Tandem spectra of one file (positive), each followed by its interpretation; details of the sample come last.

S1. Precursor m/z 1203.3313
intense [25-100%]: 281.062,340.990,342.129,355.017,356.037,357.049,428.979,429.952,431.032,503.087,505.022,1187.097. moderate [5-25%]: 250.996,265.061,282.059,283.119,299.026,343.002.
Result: Reads as siloxane background ion. A better scan would help confirm this. (p = 0.93). Observed at 1543 s.

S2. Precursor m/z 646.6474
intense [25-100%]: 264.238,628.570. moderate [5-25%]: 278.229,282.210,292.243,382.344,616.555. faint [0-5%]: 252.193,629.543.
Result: Ion formula probably C43H84NO2+. A better scan would help confirm this. Much of the strong signal is not assigned to this ion. Observed at 1528 s.

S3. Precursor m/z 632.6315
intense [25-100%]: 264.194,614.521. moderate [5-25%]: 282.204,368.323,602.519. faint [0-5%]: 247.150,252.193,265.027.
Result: Reads as inorganic or metal-containing ion. (p = 0.80). Observed at 1504 s.

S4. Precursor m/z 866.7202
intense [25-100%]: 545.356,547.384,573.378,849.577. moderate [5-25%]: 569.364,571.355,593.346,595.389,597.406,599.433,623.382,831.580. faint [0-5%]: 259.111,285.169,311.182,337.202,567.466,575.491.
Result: Ion formula probably C55H96NO6+. Much of the strong signal is not assigned to this ion. Observed at 1551 s.

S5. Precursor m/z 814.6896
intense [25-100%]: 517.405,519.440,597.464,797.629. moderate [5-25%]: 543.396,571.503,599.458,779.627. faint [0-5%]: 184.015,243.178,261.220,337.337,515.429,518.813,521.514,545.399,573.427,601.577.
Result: Ion formula probably C51H92NO6+. Much of the strong signal is not assigned to this ion. Observed at 1530 s.

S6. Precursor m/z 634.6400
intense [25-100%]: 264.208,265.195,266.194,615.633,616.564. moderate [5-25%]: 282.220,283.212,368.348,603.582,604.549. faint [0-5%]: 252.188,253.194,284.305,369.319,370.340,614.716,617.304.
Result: Ion formula probably C42H82NO2+. The selected precursor is its M+2 isotope peak. Observed at 1505 s.

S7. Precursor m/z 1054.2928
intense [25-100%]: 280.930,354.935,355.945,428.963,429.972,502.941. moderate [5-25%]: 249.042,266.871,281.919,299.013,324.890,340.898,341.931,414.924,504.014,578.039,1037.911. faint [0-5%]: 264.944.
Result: Reads as siloxane background ion. A better scan would help confirm this. (p = 0.93). Observed at 1509 s.

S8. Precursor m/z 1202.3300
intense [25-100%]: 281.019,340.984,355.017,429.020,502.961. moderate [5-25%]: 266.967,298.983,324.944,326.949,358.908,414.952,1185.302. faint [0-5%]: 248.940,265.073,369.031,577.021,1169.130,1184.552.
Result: Reads as siloxane background ion. A better scan would help confirm this. (p = 0.93). Observed at 1535 s.

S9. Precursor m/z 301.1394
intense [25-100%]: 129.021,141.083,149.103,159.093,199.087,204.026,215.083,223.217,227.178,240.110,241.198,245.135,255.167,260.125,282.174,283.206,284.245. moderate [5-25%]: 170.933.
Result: Ion formula probably C16H22NaO4+. A better scan would help confirm this. Observed at 1526 s.

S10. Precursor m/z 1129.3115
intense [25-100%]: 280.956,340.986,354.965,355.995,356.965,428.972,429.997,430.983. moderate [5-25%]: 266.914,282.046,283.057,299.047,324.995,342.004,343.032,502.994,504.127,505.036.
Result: Reads as siloxane background ion. A better scan would help confirm this. (p = 0.93). Observed at 1521 s.

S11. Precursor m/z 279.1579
intense [25-100%]: 149.023 [C8H5O3+]. faint [0-5%]: 95.085,109.101,114.071,156.177,163.114,163.121.
Result: Tentatively Dibutyl phthalate, CCCCOC(=O)c1ccccc1C(=O)OCCCC or a related isomer (C16H22O4, [M+H]+). (p = 0.52). Observed at 1508 s.
Chance of each structure for C16H22O4 [M+H]+: Dibutyl phthalate, CCCCOC(=O)c1ccccc1C(=O)OCCCC: 0.52; Diisobutyl phthalate, CC(C)COC(=O)c1ccccc1C(=O)OCC(C)C: 0.07; MEHP, CCCCC(CC)COC(=O)c1ccccc1C(=O)O: 0.05; none of these: 0.36

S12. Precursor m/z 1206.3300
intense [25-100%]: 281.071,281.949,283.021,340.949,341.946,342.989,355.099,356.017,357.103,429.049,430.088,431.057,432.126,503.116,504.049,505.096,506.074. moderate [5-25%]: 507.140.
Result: Reads as siloxane background ion. A better scan would help confirm this. (p = 0.93). Observed at 1536 s.

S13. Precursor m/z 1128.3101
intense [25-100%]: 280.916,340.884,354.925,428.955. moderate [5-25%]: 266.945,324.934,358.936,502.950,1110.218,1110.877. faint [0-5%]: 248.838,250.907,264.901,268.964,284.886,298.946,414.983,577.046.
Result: Reads as siloxane background ion. A better scan would help confirm this. (p = 0.93). Observed at 1532 s.

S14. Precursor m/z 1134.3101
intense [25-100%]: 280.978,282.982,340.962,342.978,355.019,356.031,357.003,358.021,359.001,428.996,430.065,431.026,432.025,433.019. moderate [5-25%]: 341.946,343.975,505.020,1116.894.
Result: Reads as siloxane background ion. A better scan would help confirm this. (p = 0.93). Observed at 1516 s.

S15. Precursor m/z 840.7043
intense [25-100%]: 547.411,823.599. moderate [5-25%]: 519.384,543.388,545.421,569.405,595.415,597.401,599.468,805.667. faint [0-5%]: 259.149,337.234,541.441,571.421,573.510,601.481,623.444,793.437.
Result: Ion formula probably C53H94NO6+. Much of the strong signal is not assigned to this ion. Observed at 1542 s.

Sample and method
MS platform: LTQ Velos ETD
Run type: pooled QC
Method: LC-MS/MS lipidomics, positive mode
Study: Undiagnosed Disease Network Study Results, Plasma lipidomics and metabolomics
